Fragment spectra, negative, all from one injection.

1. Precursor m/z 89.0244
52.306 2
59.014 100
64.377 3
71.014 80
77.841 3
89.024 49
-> [M-H]- of C3H6O3; a weak lead is Glyceraldehyde, O=CC(O)CO or something close to it. Estimated probability 0.53. Retention 2.8 min. Energy setting: 33.
Fragment ions: 89.024 C3H5O3- (precursor); 71.014 C3H3O2- (H2O lost); 59.014 C2H3O2- (CH2O lost)
Structure candidates for C3H6O3 [M-H]-, most likely first: Lactic acid, CC(O)C(=O)O, p=0.30; Glyceraldehyde, O=CC(O)CO, p=0.23; none of these, p=0.47

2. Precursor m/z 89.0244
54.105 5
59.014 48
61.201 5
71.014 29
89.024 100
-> [M-H]- of C3H6O3; a weak lead is Glyceraldehyde, O=CC(O)CO or something close to it. Estimated probability 0.53. Retention 2.6 min. Energy setting: 33.
Fragment ions: 89.024 C3H5O3- (precursor); 71.014 C3H3O2- (H2O lost); 59.014 C2H3O2- (CH2O lost)
Structure candidates for C3H6O3 [M-H]-, most likely first: Lactic acid, CC(O)C(=O)O, p=0.30; Glyceraldehyde, O=CC(O)CO, p=0.23; none of these, p=0.47

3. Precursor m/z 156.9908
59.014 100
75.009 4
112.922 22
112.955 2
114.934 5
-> Precursor loses H3PO4 to 59.014. Fragments with one fitting formula: 59.014 C2H3O2-. The spectrum may be mixed. Retention 2.8 min. Energy setting: 33.

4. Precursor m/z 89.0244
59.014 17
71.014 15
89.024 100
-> [M-H]- of C3H6O3; a weak lead is Glyceraldehyde, O=CC(O)CO or something close to it. Estimated probability 0.53. Retention 3.4 min. Energy setting: 33.
Fragment ions: 89.024 C3H5O3- (precursor); 71.014 C3H3O2- (H2O lost); 59.014 C2H3O2- (CH2O lost)
Structure candidates for C3H6O3 [M-H]-, most likely first: Lactic acid, CC(O)C(=O)O, p=0.30; Glyceraldehyde, O=CC(O)CO, p=0.23; none of these, p=0.47

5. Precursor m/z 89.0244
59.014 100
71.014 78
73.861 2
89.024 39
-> [M-H]- of C3H6O3; a weak lead is Glyceraldehyde, O=CC(O)CO or something close to it. Estimated probability 0.53. Retention 2.9 min. Energy setting: 33.
Fragment ions: 89.024 C3H5O3- (precursor); 71.014 C3H3O2- (H2O lost); 59.014 C2H3O2- (CH2O lost)
Structure candidates for C3H6O3 [M-H]-, most likely first: Lactic acid, CC(O)C(=O)O, p=0.30; Glyceraldehyde, O=CC(O)CO, p=0.23; none of these, p=0.47

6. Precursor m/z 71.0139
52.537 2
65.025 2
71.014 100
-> Composition C3H3O2-; not identified further. Another ion of the same compound would help confirm this. Retention 2.8 min. Energy setting: 33.

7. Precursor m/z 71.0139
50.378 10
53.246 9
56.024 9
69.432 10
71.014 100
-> Composition C3H3O2-; not identified further. Another ion of the same compound would help confirm this. Retention 2.4 min. Energy setting: 33.

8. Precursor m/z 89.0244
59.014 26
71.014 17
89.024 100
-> [M-H]- of C3H6O3; a weak lead is Glyceraldehyde, O=CC(O)CO or something close to it. Estimated probability 0.53. Retention 3.3 min. Energy setting: 33.
Fragment ions: 89.024 C3H5O3- (precursor); 71.014 C3H3O2- (H2O lost); 59.014 C2H3O2- (CH2O lost)
Structure candidates for C3H6O3 [M-H]-, most likely first: Lactic acid, CC(O)C(=O)O, p=0.30; Glyceraldehyde, O=CC(O)CO, p=0.23; none of these, p=0.47

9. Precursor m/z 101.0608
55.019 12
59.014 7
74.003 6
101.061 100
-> Likely formula C5H10O2 ([M-H]-, ion C5H9O2-). Estimated probability 0.81. The spectrum may be mixed. Retention 3.1 min. Energy setting: 33.
Fragment ions: 101.061 C5H9O2- (precursor); 59.014 C2H3O2- (C3H6 lost); 55.019 C3H3O- (C2H6O lost)
Structure candidates for C5H10O2 [M-H]-, most likely first: Propyl acetate, CCCOC(C)=O, p=0.25; 1-propoxyethenol, C=C(O)OCCC, p=0.07; 2-methylbut-2-ene-1,4-diol, CC(=CCO)CO, p=0.04; none of these, p=0.64

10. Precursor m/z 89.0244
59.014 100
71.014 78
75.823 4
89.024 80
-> [M-H]- of C3H6O3; a weak lead is Glyceraldehyde, O=CC(O)CO or something close to it. Estimated probability 0.53. Retention 3.0 min. Energy setting: 33.
Fragment ions: 89.024 C3H5O3- (precursor); 71.014 C3H3O2- (H2O lost); 59.014 C2H3O2- (CH2O lost)
Structure candidates for C3H6O3 [M-H]-, most likely first: Lactic acid, CC(O)C(=O)O, p=0.30; Glyceraldehyde, O=CC(O)CO, p=0.23; none of these, p=0.47

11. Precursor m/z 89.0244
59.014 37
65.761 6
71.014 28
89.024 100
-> [M-H]- of C3H6O3; a weak lead is Glyceraldehyde, O=CC(O)CO or something close to it. Estimated probability 0.53. Retention 2.5 min. Energy setting: 33.
Fragment ions: 89.024 C3H5O3- (precursor); 71.014 C3H3O2- (H2O lost); 59.014 C2H3O2- (CH2O lost)
Structure candidates for C3H6O3 [M-H]-, most likely first: Lactic acid, CC(O)C(=O)O, p=0.30; Glyceraldehyde, O=CC(O)CO, p=0.23; none of these, p=0.47

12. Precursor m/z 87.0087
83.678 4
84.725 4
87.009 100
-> Composition C3H3O3-; not identified further. This scan alone may not settle the call. Retention 2.5 min. Energy setting: 33.

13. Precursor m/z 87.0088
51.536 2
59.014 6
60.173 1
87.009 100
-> Likely formula C3H4O3 ([M-H]-, ion C3H3O3-). This scan alone may not settle the call. Estimated probability 0.87. Retention 2.7 min. Energy setting: 33.
Fragment ions: 87.009 C3H3O3- (precursor); 59.014 C2H3O2- (CO lost)
Structure candidates for C3H4O3 [M-H]-, most likely first: Pyruvic acid, CC(=O)C(=O)O, p=0.32; none of these, p=0.68

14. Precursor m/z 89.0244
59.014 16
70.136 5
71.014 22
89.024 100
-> [M-H]- of C3H6O3; a weak lead is Glyceraldehyde, O=CC(O)CO or something close to it. Estimated probability 0.53. Retention 2.4 min. Energy setting: 33.
Fragment ions: 89.024 C3H5O3- (precursor); 71.014 C3H3O2- (H2O lost); 59.014 C2H3O2- (CH2O lost)
Structure candidates for C3H6O3 [M-H]-, most likely first: Lactic acid, CC(O)C(=O)O, p=0.30; Glyceraldehyde, O=CC(O)CO, p=0.23; none of these, p=0.47

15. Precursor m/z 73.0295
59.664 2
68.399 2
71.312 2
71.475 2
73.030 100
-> Composition C3H5O2-; not identified further. May be an in-source fragment. Retention 3.4 min. Energy setting: 33.

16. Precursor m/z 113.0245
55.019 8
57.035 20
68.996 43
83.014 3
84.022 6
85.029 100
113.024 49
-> Likely formula C5H6O3 ([M-H]-, ion C5H5O3-). This scan alone may not settle the call. Estimated probability 0.83. Retention 2.8 min. Energy setting: 33.
Fragment ions: 113.024 C5H5O3- (precursor); 85.029 C4H5O2- (CO lost); 57.035 C3H5O- (C2O2 lost); 55.019 C3H3O- (C2H2O2 lost)
Structure candidates for C5H6O3 [M-H]-, most likely first: CC1=C(O)C(=O)CO1, p=0.31; 2-oxopent-4-enoate, C=CCC(=O)C(=O)O, p=0.05; 3-hydroxy-4-methyl-2H-furan-5-one, CC1=C(O)COC1=O, p=0.03; 5-hydroxy-2-oxopent-3-enal, O=CC(=O)C=CCO, p=0.03; 1,5-dihydroxypenta-1,4-dien-3-one, O=C(C=CO)C=CO, p=0.03; none of these, p=0.55

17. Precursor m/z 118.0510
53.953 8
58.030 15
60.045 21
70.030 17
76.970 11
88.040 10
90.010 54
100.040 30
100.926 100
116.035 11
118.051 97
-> Composition C4H8NO3-; not identified further. The spectrum may be mixed. Retention 2.3 min. Energy setting: 33.

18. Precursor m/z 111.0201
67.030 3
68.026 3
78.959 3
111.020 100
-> Likely formula C4H4N2O2 ([M-H]-, ion C4H3N2O2-). Retention 2.8 min. Energy setting: 33.

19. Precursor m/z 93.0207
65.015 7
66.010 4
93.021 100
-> Likely formula C3H2N4 ([M-H]-, ion C3HN4-). Retention 2.9 min. Energy setting: 33.

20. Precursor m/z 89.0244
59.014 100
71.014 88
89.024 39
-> [M-H]- of C3H6O3; a weak lead is Glyceraldehyde, O=CC(O)CO or something close to it. Estimated probability 0.53. Retention 2.8 min. Energy setting: 33.
Fragment ions: 89.024 C3H5O3- (precursor); 71.014 C3H3O2- (H2O lost); 59.014 C2H3O2- (CH2O lost)
Structure candidates for C3H6O3 [M-H]-, most likely first: Lactic acid, CC(O)C(=O)O, p=0.30; Glyceraldehyde, O=CC(O)CO, p=0.23; none of these, p=0.47

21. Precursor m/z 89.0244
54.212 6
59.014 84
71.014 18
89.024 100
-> Likely formula C3H6O3 ([M-H]-, ion C3H5O3-). Class: Organooxygen compounds. Estimated probability 0.99. Retention 3.5 min. Energy setting: 33.
Fragment ions: 89.024 C3H5O3- (precursor); 71.014 C3H3O2- (H2O lost); 59.014 C2H3O2- (CH2O lost)
Structure candidates for C3H6O3 [M-H]-, most likely first: Glyceraldehyde, O=CC(O)CO, p=0.25; 3-hydroxypropionic acid, O=C(O)CCO, p=0.16; Lactic acid, CC(O)C(=O)O, p=0.05; none of these, p=0.54

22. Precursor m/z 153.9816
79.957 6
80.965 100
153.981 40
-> [M-H]- of C2H5NO5S; a weak lead is 2-nitroethanesulfonic acid, O=[N+]([O-])CCS(=O)(=O)O or something close to it. Class: Organic sulfonic acids and derivatives. Estimated probability 0.52. Retention 2.6 min. Energy setting: 33.
Fragment ions: 153.981 C2H4NO5S- (precursor); 80.965 HO3S- (C2H3NO2 lost)
Structure candidates for C2H5NO5S [M-H]-, most likely first: 2-nitroethanesulfonic acid, O=[N+]([O-])CCS(=O)(=O)O, p=0.47; none of these, p=0.53

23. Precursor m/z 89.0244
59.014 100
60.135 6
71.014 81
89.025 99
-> [M-H]- of C3H6O3; a weak lead is Glyceraldehyde, O=CC(O)CO or something close to it. Estimated probability 0.53. Retention 2.7 min. Energy setting: 33.
Fragment ions: 89.025 C3H5O3- (precursor); 71.014 C3H3O2- (H2O lost); 59.014 C2H3O2- (CH2O lost)
Structure candidates for C3H6O3 [M-H]-, most likely first: Lactic acid, CC(O)C(=O)O, p=0.30; Glyceraldehyde, O=CC(O)CO, p=0.23; none of these, p=0.47

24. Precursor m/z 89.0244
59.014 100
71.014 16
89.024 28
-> Likely formula C3H6O3 ([M-H]-, ion C3H5O3-). Estimated probability 0.90. Retention 3.2 min. Energy setting: 33.
Fragment ions: 89.024 C3H5O3- (precursor); 71.014 C3H3O2- (H2O lost); 59.014 C2H3O2- (CH2O lost)
Structure candidates for C3H6O3 [M-H]-, most likely first: 2-methyloxirane-2,3-diol, CC1(O)OC1O, p=0.18; Dihydroxyacetone, O=C(CO)CO, p=0.15; cyclopropane-1,1,2-triol, OC1CC1(O)O, p=0.12; Methoxyacetic acid, COCC(=O)O, p=0.10; none of these, p=0.45

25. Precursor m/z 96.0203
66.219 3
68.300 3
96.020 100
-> Composition C3H2N3O-; not identified further. This scan alone may not settle the call. Retention 2.8 min. Energy setting: 33.

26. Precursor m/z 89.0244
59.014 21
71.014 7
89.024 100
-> Likely formula C3H6O3 ([M-H]-, ion C3H5O3-). Class: Organooxygen compounds. Estimated probability 0.99. Retention 3.6 min. Energy setting: 33.
Fragment ions: 89.024 C3H5O3- (precursor); 71.014 C3H3O2- (H2O lost); 59.014 C2H3O2- (CH2O lost)
Structure candidates for C3H6O3 [M-H]-, most likely first: Glyceraldehyde, O=CC(O)CO, p=0.25; 3-hydroxypropionic acid, O=C(O)CCO, p=0.16; Lactic acid, CC(O)C(=O)O, p=0.05; none of these, p=0.54

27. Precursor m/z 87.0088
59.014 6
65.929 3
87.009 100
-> Likely formula C3H4O3 ([M-H]-, ion C3H3O3-). This scan alone may not settle the call. Estimated probability 0.87. Retention 2.6 min. Energy setting: 33.
Fragment ions: 87.009 C3H3O3- (precursor); 59.014 C2H3O2- (CO lost)
Structure candidates for C3H4O3 [M-H]-, most likely first: Pyruvic acid, CC(=O)C(=O)O, p=0.32; none of these, p=0.68

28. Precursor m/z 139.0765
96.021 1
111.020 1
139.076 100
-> Best ion formula, uncertain: C8H11O2-. This scan alone may not settle the call. Retention 2.5 min. Energy setting: 33.

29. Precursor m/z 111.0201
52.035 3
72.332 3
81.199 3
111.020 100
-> Composition C4H3N2O2-; not identified further. This scan alone may not settle the call. Retention 2.5 min. Energy setting: 33.

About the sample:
Instrument: Thermo Orbitrap Exploris 120
This injection: run type: pooled QC; chromatography: HILIC; ACQUITY UPLC BEH Amide (150 x 2.1 mm, 1.7 μm); material: Colon
Title: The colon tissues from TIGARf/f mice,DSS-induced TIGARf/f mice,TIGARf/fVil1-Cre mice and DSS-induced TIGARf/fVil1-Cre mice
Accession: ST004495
